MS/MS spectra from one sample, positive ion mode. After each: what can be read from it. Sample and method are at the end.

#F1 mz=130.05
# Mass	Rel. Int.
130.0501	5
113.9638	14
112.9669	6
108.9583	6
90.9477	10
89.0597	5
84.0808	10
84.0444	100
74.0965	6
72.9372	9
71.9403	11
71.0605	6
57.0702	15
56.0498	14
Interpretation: Low-mass fragments fit 84.0444 C4H6NO+, 56.0498 C3H6N+. Eluted at 542 s.

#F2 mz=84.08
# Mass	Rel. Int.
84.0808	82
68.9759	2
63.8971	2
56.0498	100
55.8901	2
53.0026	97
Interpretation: Low-mass fragments fit 56.0498 C3H6N+. Eluted at 544 s.

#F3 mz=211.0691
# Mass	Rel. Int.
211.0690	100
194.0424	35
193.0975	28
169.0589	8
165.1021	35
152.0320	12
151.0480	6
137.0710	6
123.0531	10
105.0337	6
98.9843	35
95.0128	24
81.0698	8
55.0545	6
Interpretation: Low-mass fragments fit 55.0545 C4H7+. Eluted at 540 s.

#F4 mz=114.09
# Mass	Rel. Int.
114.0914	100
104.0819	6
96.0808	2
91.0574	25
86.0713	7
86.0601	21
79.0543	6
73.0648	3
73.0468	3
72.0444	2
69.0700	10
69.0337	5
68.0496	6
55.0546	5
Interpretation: Low-mass fragments fit 96.0808 C6H10N+, 86.0713 C3H8N3+, 86.0601 C4H8NO+, 73.0648 C4H9O+, 72.0444 C3H6NO+, 69.0700 C5H9+, 69.0337 C4H5O+, 68.0496 C4H6N+, 55.0546 C4H7+. Eluted at 545 s.

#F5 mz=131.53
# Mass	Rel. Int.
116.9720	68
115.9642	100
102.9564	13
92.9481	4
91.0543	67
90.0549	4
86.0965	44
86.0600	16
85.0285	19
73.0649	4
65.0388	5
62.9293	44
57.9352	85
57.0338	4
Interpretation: Unassigned. Eluted at 540 s.

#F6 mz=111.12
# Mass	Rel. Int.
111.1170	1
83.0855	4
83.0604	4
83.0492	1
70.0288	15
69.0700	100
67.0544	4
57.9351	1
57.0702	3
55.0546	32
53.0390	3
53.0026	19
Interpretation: No confident match or formula. Eluted at 542 s.

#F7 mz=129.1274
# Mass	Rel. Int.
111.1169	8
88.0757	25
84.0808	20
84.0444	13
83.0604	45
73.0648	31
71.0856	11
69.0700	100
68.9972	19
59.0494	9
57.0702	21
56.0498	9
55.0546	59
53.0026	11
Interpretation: Low-mass fragments fit 111.1169 C8H15+, 84.0808 C5H10N+, 73.0648 C4H9O+, 71.0856 C5H11+, 69.0700 C5H9+, 59.0494 C3H7O+, 57.0702 C4H9+, 56.0498 C3H6N+, 55.0546 C4H7+. Eluted at 547 s.

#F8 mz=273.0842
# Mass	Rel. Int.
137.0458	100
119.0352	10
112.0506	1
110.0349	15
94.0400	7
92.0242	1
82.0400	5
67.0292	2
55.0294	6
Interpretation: The ion at 137.0458 would be the monomer if this is a proton-bound dimer. Low-mass fragments fit 137.0458 C5H5N4O+, 119.0352 C5H3N4+, 110.0349 C4H4N3O+, 94.0400 C4H4N3+, 82.0400 C3H4N3+, 55.0294 C2H3N2+. Eluted at 550 s.

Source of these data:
Mass spectrometer: Q Exactive
Study design: Reference metabolite standards were measured by pHILIC and HILIC LC-MS and MS/MS for metabolite identification. Standards were split into three mixtures to limit solubility, co-elution and isomer problems.
Method: MS/MS fragmentation, positive mode
Run type: standard
Material: metabolite standard mixture 2 (amino acids, organic acids, sugars, lactones, carnitine, choline)
Dataset: Glasgow Polyomics Metabolite Standards (mainly amino acid, sugar, nucleotide, and TCA cycle metabolism) measured with pHILIC and HILIC gradients
Accession: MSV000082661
